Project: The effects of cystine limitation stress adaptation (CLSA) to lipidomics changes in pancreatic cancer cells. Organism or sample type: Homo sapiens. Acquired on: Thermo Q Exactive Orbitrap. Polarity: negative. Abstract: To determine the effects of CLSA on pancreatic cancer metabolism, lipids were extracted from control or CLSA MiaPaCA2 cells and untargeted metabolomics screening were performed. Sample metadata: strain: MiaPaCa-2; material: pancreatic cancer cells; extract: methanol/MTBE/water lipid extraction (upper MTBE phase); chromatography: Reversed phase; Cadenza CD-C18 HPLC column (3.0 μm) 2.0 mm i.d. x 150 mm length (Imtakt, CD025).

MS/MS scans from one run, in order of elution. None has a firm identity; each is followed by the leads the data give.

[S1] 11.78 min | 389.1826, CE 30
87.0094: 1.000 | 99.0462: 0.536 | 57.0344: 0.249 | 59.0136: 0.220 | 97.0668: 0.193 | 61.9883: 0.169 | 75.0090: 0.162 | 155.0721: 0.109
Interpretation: Ion formula probably C18H29O9-.
Assigned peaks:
  m/z 57.0344 C3H5O-
  m/z 59.0136 C2H3O2-
  m/z 75.0090 C2H3O3-
  m/z 87.0094 C3H3O3-
  m/z 97.0668 C6H9O-
  m/z 99.0462 C5H7O2-
  m/z 155.0721 C8H11O3-

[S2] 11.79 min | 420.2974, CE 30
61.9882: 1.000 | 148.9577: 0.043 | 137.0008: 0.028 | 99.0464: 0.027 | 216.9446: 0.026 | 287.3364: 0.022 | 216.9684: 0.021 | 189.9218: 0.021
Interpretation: Candidate ion formulas, none certain: C21H42NO7- 0.44. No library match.

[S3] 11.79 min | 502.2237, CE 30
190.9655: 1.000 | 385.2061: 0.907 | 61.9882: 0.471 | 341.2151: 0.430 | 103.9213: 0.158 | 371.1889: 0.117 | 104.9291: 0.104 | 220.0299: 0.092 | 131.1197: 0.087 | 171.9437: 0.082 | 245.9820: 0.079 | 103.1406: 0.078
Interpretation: By mass alone: 131.1197 C6H15N2O-. Candidate ion formulas, none certain: C22H36N3O8S- 0.11. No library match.

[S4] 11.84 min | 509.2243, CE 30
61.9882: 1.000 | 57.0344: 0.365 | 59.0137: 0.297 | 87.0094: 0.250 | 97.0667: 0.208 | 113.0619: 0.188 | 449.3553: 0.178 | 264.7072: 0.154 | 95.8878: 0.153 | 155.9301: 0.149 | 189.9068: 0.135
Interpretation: Ion formula probably C22H37O13-. This ion alone may not settle the call.

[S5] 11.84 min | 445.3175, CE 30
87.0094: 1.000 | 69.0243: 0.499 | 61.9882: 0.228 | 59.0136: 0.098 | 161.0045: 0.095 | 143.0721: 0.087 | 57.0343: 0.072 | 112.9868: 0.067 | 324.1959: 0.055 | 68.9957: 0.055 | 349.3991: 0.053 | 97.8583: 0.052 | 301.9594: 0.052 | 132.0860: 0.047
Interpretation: By mass alone: 143.0721 C7H11O3-, 87.0094 C3H3O3-, 59.0136 C2H3O2-, 57.0343 C3H5O-. No formula scored well. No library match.

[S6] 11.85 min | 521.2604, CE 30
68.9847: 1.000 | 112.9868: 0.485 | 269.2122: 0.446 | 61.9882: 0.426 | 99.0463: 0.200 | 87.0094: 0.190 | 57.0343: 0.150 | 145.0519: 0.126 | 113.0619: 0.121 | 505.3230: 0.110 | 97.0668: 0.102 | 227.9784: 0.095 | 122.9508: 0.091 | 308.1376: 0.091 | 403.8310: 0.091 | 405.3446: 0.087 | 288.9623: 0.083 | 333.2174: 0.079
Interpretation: By mass alone: 145.0519 C7H5N4-, 87.0094 C3H3O3-, 57.0343 C3H5O-. No formula scored well. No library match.

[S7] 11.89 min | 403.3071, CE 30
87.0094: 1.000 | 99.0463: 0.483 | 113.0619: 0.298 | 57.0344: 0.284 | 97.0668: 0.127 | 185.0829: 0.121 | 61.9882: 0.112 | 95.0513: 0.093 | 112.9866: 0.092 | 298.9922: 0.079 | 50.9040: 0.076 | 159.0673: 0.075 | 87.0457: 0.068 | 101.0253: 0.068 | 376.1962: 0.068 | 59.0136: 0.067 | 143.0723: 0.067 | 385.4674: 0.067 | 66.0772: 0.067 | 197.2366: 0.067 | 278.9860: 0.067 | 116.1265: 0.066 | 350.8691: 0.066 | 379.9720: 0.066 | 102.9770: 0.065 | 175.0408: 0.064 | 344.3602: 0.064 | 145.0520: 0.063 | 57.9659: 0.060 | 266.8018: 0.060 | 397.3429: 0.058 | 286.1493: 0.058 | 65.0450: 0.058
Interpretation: By mass alone: 145.0520 C7H5N4-, 87.0457 C4H7O2-, 87.0094 C3H3O3-, 59.0136 C2H3O2-, 57.0344 C3H5O-. No formula scored well. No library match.

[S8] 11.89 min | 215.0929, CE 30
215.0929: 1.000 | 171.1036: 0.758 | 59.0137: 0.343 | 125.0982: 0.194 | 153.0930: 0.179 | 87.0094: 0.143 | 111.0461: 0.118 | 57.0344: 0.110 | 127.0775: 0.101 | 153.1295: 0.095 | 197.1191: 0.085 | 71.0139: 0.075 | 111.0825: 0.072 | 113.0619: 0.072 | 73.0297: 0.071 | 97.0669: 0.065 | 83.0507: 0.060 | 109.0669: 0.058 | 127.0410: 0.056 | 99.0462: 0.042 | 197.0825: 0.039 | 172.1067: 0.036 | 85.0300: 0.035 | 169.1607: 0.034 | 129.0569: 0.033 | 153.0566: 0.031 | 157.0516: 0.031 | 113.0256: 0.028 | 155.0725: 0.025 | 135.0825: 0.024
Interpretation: Ion formula probably C10H15O5-.
Assigned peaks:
  m/z 57.0344 C3H5O-
  m/z 59.0137 C2H3O2-
  m/z 71.0139 C3H3O2-
  m/z 73.0297 C3H5O2-
  m/z 83.0507 C5H7O-
  m/z 85.0300 C4H5O2-
  m/z 87.0094 C3H3O3-
  m/z 97.0669 C6H9O-
  m/z 99.0462 C5H7O2-
  m/z 109.0669 C7H9O-
  m/z 111.0461 C6H7O2-
  m/z 111.0825 C7H11O-
  m/z 113.0619 C6H9O2-
  m/z 125.0982 C8H13O-
  m/z 127.0410 C6H7O3-
  m/z 127.0775 C7H11O2-
  m/z 153.0566 C8H9O3-
  m/z 153.0930 C9H13O2-
  m/z 157.0516 C7H9O4-
  m/z 171.1036 C9H15O3-
  m/z 197.0825 C10H13O4-
  m/z 215.0929 C10H15O5- (precursor)
